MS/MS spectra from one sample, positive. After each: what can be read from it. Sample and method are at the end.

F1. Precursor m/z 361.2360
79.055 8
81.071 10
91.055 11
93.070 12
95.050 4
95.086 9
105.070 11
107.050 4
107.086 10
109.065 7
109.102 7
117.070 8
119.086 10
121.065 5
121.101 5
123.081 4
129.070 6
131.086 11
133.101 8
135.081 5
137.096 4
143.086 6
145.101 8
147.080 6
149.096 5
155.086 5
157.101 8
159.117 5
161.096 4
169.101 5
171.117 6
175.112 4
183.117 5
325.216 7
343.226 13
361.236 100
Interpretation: Losses from the precursor: H2O to 343.226, 2 H2O to 325.216. C22H33O4+; most likely C22H32O4 as [M+H]+. No structure assigned. Retention 562 s.

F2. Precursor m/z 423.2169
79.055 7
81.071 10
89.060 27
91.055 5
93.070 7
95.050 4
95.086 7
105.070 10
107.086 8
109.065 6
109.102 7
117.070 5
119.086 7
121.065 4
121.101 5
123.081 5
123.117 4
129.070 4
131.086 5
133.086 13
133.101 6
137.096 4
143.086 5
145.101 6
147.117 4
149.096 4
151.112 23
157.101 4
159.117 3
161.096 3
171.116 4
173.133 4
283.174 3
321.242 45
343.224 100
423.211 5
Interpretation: Small ions: 151.112 C10H15O+, 133.086 C6H13O3+, 89.060 C4H9O2+. Ranked ion formulas (unconfirmed): C21H36NaO5S+ (score 0.14, explains 100%). Retention 613 s.

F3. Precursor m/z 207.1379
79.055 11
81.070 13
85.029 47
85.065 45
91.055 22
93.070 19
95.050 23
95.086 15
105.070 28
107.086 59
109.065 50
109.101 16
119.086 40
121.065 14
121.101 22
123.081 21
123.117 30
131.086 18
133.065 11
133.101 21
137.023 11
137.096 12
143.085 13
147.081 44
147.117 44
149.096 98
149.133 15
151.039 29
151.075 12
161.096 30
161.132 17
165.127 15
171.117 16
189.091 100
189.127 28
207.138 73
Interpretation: Losses from the precursor: H2O to 189.127, CH2O2 to 161.132, C2H6O to 161.096, C2H4O2 to 147.117. Ion formula C13H19O2+; adduct and structure open. Retention 561 s.

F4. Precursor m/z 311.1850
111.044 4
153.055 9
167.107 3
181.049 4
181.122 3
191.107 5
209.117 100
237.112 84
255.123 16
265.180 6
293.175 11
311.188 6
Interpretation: Losses from the precursor: H2O to 293.175, C4H8 to 255.123. C17H27O5+; most likely C17H26O5 as [M+H]+. No structure assigned. Retention 556 s.

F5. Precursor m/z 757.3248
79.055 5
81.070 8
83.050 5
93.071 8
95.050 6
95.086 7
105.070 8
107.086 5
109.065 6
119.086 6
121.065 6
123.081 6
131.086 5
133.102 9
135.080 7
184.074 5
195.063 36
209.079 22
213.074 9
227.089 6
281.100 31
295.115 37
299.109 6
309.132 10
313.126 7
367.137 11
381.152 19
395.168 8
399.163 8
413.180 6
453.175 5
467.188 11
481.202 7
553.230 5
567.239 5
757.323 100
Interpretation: C34H54NaO17+; most likely C34H54O17 as [M+Na]+. No structure assigned. A better scan would help confirm this. Retention 585 s.

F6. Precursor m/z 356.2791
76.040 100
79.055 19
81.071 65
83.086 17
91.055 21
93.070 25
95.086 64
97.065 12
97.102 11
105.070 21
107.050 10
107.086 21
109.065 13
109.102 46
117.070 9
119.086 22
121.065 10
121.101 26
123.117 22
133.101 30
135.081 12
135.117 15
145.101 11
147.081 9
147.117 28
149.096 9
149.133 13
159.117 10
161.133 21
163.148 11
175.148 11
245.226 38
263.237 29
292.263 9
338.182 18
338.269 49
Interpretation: Losses from the precursor: H2O to 338.269. Fragments: 338.269 C20H36NO3+, 245.226 C18H29+, 109.102 C8H13+, 95.086 C7H11+, 81.071 C6H9+, 76.040 C2H6NO2+. Probably FA 18:1;O amide of glycine, C20H37NO4, as [M+H]+. Retention 609 s.

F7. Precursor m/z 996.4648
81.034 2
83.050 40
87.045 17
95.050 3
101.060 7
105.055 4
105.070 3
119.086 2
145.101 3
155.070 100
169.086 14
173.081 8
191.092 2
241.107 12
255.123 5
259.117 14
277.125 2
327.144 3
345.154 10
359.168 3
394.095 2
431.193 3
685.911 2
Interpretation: Small ions: 155.070 C8H11O3+, 87.045 C4H7O2+, 83.050 C5H7O+. Retention 602 s.

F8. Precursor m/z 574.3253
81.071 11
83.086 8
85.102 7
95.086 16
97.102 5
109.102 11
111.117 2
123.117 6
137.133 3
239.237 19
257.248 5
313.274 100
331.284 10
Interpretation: Assigned ions: 331.284 C19H39O4+, 313.274 C19H37O3+, 239.237 C16H31O+, 109.102 C8H13+, 95.086 C7H11+, 81.071 C6H9+. A weak lead: SQMG 16:0, C25H48O11S, [M+NH4]+. Retention 609 s.

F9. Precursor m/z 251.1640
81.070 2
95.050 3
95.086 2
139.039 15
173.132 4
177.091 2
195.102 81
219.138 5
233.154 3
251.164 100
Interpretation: Losses from the precursor: C4H8 to 195.102. Tentatively 3,5-Di-Tert-Butyl-4-Hydroxybenzoic Acid, CC(C)(C)c1cc(C(=O)O)cc(C(C)(C)C)c1O (C15H22O3, [M+H]+). Retention 579 s.
Candidates for C15H22O3 [M+H]+, with the chance of each: 56% 3,5-Di-Tert-Butyl-4-Hydroxybenzoic Acid, CC(C)(C)c1cc(C(=O)O)cc(C(C)(C)C)c1O | 44% not listed

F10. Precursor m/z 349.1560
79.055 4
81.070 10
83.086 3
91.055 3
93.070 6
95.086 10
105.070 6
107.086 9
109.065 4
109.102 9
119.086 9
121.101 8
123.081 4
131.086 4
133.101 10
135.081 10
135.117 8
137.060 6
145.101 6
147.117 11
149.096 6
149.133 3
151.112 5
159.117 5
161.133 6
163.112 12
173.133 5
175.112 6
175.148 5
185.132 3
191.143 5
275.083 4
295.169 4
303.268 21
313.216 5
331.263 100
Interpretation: Small ions: 163.112 C11H15O+, 147.117 C11H15+, 135.081 C9H11O+. Retention 605 s.

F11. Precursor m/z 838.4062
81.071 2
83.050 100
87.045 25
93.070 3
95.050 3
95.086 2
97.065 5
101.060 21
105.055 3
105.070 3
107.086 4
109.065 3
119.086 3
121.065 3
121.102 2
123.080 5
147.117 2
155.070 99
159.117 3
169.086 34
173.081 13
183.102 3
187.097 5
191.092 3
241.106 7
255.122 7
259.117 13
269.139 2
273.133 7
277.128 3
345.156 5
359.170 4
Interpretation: C38H64NO19+; most likely C38H60O19 as [M+NH4]+. No structure assigned. Retention 593 s.

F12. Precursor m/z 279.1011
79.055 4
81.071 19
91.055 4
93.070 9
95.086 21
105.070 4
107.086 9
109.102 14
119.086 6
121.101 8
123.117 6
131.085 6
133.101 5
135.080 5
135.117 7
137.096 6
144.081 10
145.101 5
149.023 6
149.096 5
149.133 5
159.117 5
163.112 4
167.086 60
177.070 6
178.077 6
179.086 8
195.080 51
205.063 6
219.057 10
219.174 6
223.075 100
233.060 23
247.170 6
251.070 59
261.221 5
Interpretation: Losses from the precursor: C2H4 to 251.070, C2H6O to 233.060. Main product ions: 223.075 C15H11O2+, 167.086 C13H11+. C18H15O3+; most likely C18H14O3 as [M+H]+. No structure assigned. Retention 610 s.
Candidates, with the chance of each: 49% 2-ethoxy-3-phenylnaphthalene-1,4-dione, CCOC1=C(c2ccccc2)C(=O)c2ccccc2C1=O as [M+H]+ | 7% 2-ethoxy-6-phenylnaphthalene-1,4-dione, CCOC1=CC(=O)c2cc(-c3ccccc3)ccc2C1=O as [M+H]+ | 4% ethyl 2-[3-(2-hydroxyphenyl)prop-2-enoyl]benzoate, CCOC(=O)c1ccccc1C(=O)C=Cc1ccccc1O as [M+H-H2O]+ | 3% CCOC1=C(c2ccccc2)C(=O)C(=O)c2ccccc21 as [M+H]+ (in silico) | 37% not listed

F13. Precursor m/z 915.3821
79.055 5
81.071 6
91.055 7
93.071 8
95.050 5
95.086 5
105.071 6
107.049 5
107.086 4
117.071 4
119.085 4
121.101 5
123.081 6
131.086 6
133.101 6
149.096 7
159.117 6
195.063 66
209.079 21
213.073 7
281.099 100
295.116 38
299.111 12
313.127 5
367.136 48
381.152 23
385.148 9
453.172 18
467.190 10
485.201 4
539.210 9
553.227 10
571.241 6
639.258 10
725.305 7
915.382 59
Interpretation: Ion formula probably C41H64NaO21+. Retention 595 s.

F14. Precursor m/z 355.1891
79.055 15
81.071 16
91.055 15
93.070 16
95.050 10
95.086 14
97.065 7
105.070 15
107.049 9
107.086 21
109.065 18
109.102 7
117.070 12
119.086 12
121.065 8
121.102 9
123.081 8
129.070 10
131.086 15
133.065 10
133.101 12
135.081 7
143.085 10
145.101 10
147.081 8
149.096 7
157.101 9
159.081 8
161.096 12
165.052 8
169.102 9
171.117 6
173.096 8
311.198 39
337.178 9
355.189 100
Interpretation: Peaks explained: 311.198 C19H28NaO2+, 109.065 C7H9O+, 107.086 C8H11+. Ion formula probably C20H28NaO4+. Retention 556 s.

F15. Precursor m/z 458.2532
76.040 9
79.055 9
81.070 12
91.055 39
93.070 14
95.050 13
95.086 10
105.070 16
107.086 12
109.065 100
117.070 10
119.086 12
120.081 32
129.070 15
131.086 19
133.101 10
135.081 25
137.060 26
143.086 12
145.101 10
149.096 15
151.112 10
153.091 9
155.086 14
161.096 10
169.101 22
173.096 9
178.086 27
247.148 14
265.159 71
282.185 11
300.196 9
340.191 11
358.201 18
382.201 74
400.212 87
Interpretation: Ion formula probably C26H36NO6+. Retention 599 s.

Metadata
Source given for the study: environmental samples
MS platform: Q Exactive
Sample: material: seawater dissolved organic matter; method: DDA acquisition, positive mode
Title: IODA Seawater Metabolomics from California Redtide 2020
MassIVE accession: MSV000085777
